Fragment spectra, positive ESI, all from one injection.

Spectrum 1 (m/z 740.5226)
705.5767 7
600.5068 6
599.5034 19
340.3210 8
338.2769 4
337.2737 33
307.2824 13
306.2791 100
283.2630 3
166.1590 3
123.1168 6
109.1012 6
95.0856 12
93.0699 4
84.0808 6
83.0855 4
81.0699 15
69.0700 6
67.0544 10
Likely formula C41H74NO8P ([M+H]+, ion C41H75NO8P+). Estimated probability 0.98. Observed at 8.2 min.
Ranked candidates for C41H74NO8P [M+H]+: 0.30 LNAPE 18:2/N-18:2, CCCCCC=CCC=CCCCCCCCC(=O)NCCOP(=O)(O)OCC(O)COC(=O)CCCCCCCC=CCC=CCCCCC | 0.70 none of these
Annotated peaks: m/z 599.5034 C39H67O4+ | m/z 340.3210 C21H42NO2+ | m/z 337.2737 C21H37O3+ | m/z 306.2791 C20H36NO+ | m/z 123.1168 C9H15+ | m/z 109.1012 C8H13+ | m/z 95.0856 C7H11+ | m/z 84.0808 C5H10N+ | m/z 83.0855 C6H11+ | m/z 81.0699 C6H9+ | m/z 69.0700 C5H9+ | m/z 67.0544 C5H7+

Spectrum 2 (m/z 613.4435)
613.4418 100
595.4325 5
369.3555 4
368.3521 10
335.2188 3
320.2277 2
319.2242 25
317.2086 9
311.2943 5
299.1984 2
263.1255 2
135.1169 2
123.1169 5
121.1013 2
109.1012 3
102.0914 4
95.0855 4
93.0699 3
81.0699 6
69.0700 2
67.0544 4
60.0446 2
Tentative composition C36H62NaO6+. Another ion of the same compound would help confirm this. Estimated probability 0.76. Observed at 8.2 min.
Annotated peaks: m/z 613.4418 C36H62NaO6+ precursor | m/z 595.4325 C36H60NaO5+ loss of H2O | m/z 335.2188 C18H32NaO4+ | m/z 319.2242 C18H32NaO3+ | m/z 317.2086 C18H30NaO3+ | m/z 311.2943 C20H39O2+ | m/z 299.1984 C18H28NaO2+ | m/z 263.1255 C13H20NaO4+ | m/z 135.1169 C10H15+ | m/z 123.1169 C9H15+ | m/z 121.1013 C9H13+ | m/z 109.1012 C8H13+ | m/z 95.0855 C7H11+ | m/z 93.0699 C7H9+ | m/z 81.0699 C6H9+ | m/z 69.0700 C5H9+ | m/z 67.0544 C5H7+

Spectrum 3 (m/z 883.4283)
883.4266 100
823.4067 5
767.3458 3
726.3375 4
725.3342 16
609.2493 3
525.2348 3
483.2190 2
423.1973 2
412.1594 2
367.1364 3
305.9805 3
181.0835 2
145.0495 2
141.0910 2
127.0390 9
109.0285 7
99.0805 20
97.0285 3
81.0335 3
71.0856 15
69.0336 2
Likely formula C42H68O18 ([M+Na]+, ion C42H68NaO18+). This scan alone may not settle the call. Estimated probability 0.72. Observed at 8.2 min.
Annotated peaks: m/z 883.4266 C42H68NaO18+ precursor | m/z 823.4067 C40H64NaO16+ loss of C2H4O2 | m/z 767.3458 C36H56NaO16+ | m/z 725.3342 C34H54NaO15+ | m/z 525.2348 C26H37O11+ | m/z 483.2190 C22H36NaO10+ | m/z 367.1364 C16H24NaO8+ | m/z 181.0835 C8H14NaO3+ | m/z 145.0495 C6H9O4+ | m/z 141.0910 C8H13O2+ | m/z 127.0390 C6H7O3+ | m/z 109.0285 C6H5O2+ | m/z 99.0805 C6H11O+ | m/z 97.0285 C5H5O2+ | m/z 81.0335 C5H5O+ | m/z 71.0856 C5H11+ | m/z 69.0336 C4H5O+

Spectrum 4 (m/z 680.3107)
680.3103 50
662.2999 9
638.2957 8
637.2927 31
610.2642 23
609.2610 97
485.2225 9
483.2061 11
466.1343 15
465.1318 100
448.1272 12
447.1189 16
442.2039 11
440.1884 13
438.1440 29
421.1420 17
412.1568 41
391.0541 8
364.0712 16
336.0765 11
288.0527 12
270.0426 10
Not annotated. Observed at 8.2 min.

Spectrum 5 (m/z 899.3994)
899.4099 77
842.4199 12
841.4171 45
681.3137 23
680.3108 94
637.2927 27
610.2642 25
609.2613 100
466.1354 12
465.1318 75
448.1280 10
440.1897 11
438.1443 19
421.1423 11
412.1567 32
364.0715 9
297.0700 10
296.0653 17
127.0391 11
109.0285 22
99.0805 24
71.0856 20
Small ions: 127.0391 C6H7O3+, 109.0285 C6H5O2+, 99.0805 C6H11O+, 71.0856 C5H11+. Observed at 8.2 min.

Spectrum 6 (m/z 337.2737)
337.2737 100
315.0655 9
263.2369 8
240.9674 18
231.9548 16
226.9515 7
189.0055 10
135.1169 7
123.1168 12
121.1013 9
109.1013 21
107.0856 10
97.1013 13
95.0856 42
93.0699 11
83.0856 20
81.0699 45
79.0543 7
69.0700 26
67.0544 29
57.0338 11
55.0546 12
A weak lead: MG 18:2, C21H38O4, [M+H-H2O]+. Estimated probability 0.68. Observed at 8.2 min.
Annotated peaks: m/z 337.2737 C21H37O3+ precursor | m/z 263.2369 C18H31O+ loss of C3H6O2 | m/z 135.1169 C10H15+ | m/z 123.1168 C9H15+ | m/z 121.1013 C9H13+ | m/z 109.1013 C8H13+ | m/z 107.0856 C8H11+ | m/z 97.1013 C7H13+ | m/z 95.0856 C7H11+ | m/z 93.0699 C7H9+ | m/z 83.0856 C6H11+ | m/z 81.0699 C6H9+ | m/z 79.0543 C6H7+ | m/z 69.0700 C5H9+ | m/z 67.0544 C5H7+ | m/z 57.0338 C3H5O+ | m/z 55.0546 C4H7+

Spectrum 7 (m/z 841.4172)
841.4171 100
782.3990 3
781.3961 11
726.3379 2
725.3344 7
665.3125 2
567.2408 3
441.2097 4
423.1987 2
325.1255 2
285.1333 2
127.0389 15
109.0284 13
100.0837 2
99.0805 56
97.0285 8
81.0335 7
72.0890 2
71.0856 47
Tentative composition C40H66NaO17+. Estimated probability 0.64. Observed at 8.2 min.
Annotated peaks: m/z 841.4171 C40H66NaO17+ precursor | m/z 781.3961 C38H62NaO15+ loss of C2H4O2 | m/z 725.3344 C34H54NaO15+ | m/z 665.3125 C32H50NaO13+ | m/z 567.2408 C26H40NaO12+ | m/z 441.2097 C20H34NaO9+ | m/z 127.0389 C6H7O3+ | m/z 109.0284 C6H5O2+ | m/z 99.0805 C6H11O+ | m/z 97.0285 C5H5O2+ | m/z 81.0335 C5H5O+ | m/z 71.0856 C5H11+

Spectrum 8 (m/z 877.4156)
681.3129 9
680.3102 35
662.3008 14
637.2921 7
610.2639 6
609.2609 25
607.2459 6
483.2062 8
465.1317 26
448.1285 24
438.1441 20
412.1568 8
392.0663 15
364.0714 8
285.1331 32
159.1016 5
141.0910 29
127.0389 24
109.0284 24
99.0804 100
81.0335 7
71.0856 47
Small ions: 141.0910 C8H13O2+, 127.0389 C6H7O3+, 109.0284 C6H5O2+, 99.0804 C6H11O+, 81.0335 C5H5O+, 71.0856 C5H11+. Observed at 8.3 min.

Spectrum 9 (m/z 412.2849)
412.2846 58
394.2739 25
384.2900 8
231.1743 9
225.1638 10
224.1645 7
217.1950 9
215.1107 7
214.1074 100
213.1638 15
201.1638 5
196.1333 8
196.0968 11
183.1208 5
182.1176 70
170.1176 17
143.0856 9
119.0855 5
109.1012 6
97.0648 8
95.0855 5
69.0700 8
Composition C26H38NO3+; not identified further. Class: Prenol lipids. Estimated probability 0.99. Observed at 8.3 min.
Annotated peaks: m/z 412.2846 C26H38NO3+ precursor | m/z 394.2739 C26H36NO2+ loss of H2O | m/z 384.2900 C25H38NO2+ loss of CO | m/z 231.1743 C16H23O+ | m/z 225.1638 C17H21+ | m/z 224.1645 C13H22NO2+ | m/z 217.1950 C16H25+ | m/z 213.1638 C16H21+ | m/z 201.1638 C15H21+ | m/z 196.1333 C11H18NO2+ | m/z 196.0968 C10H14NO3+ | m/z 182.1176 C10H16NO2+ | m/z 170.1176 C9H16NO2+ | m/z 143.0856 C11H11+ | m/z 119.0855 C9H11+ | m/z 109.1012 C8H13+ | m/z 97.0648 C6H9O+ | m/z 95.0855 C7H11+ | m/z 69.0700 C5H9+

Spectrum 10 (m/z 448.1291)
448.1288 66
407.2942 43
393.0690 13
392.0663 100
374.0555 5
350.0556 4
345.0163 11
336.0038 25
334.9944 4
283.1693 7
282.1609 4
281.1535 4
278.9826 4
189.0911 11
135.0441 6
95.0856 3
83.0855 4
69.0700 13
Mass differences fit C4H8 to 392.0663. Small ions: 69.0700 C5H9+. Observed at 8.3 min.

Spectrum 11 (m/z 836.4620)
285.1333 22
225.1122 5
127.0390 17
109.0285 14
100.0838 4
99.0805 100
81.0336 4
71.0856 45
Small ions: 127.0390 C6H7O3+, 109.0285 C6H5O2+, 99.0805 C6H11O+, 71.0856 C5H11+. Observed at 8.3 min.

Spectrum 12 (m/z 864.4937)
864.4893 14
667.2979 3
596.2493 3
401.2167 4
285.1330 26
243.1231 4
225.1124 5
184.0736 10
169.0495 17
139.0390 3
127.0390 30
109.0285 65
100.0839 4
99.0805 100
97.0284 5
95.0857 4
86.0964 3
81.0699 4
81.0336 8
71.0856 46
Small ions: 169.0495 C8H9O4+, 127.0390 C6H7O3+, 109.0285 C6H5O2+, 99.0805 C6H11O+, 97.0284 C5H5O2+, 81.0336 C5H5O+, 71.0856 C5H11+. Observed at 8.3 min.

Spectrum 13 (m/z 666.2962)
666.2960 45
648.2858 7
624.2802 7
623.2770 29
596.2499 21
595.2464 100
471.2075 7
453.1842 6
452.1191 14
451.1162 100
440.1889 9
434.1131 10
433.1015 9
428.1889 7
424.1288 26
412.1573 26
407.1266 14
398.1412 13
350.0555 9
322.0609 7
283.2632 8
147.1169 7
Candidate ion formulas, none certain: C29H48NO16+ (score 0.86, explains 83%). Under C29H48NO16+: fragment formulas: 648.2858 C29H46NO15+, 471.2075 C19H35O13+, 434.1131 C13H24NO15+, 424.1288 C12H26NO15+, 350.0555 C8H16NO14+, 322.0609 C7H16NO13+, 283.2632 C18H35O2+, 147.1169 C11H15+. Observed at 8.3 min.

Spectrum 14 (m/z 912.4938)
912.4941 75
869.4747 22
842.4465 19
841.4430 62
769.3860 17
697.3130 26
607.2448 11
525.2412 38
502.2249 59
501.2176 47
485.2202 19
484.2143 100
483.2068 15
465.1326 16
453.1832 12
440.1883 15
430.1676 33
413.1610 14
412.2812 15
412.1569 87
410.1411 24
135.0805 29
Small ions: 135.0805 C9H11O+. Observed at 8.3 min.

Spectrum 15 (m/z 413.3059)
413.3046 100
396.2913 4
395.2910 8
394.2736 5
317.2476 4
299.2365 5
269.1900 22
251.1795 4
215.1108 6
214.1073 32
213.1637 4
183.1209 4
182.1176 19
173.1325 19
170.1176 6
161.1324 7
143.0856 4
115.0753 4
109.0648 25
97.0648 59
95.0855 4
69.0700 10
Tentative composition C27H41O3+. Estimated probability 0.57. Observed at 8.3 min.
Ranked candidates for C27H40O3 [M+H]+: 0.44 spirost-4-en-3-one, CC1CCC2(OC1)OC1CC3C4CCC5=CC(=O)CCC5(C)C4CCC3(C)C1C2C | 0.56 none of these
Annotated peaks: m/z 413.3046 C27H41O3+ precursor | m/z 317.2476 C21H33O2+ loss of C6H8O | m/z 299.2365 C21H31O+ | m/z 269.1900 C19H25O+ | m/z 251.1795 C19H23+ | m/z 213.1637 C16H21+ | m/z 173.1325 C13H17+ | m/z 161.1324 C12H17+ | m/z 143.0856 C11H11+ | m/z 115.0753 C6H11O2+ | m/z 109.0648 C7H9O+ | m/z 97.0648 C6H9O+ | m/z 95.0855 C7H11+ | m/z 69.0700 C5H9+

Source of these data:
Sample origin: Alternaria
Mass spectrometer: Q Exactive
Method: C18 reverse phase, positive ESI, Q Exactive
Time: 3 weeks
Material: fungal culture extract
Extract: ethyl acetate
Dataset: Chemical and Genetic Fungal Diversity
Keywords: LCMS, ALTERNARIA
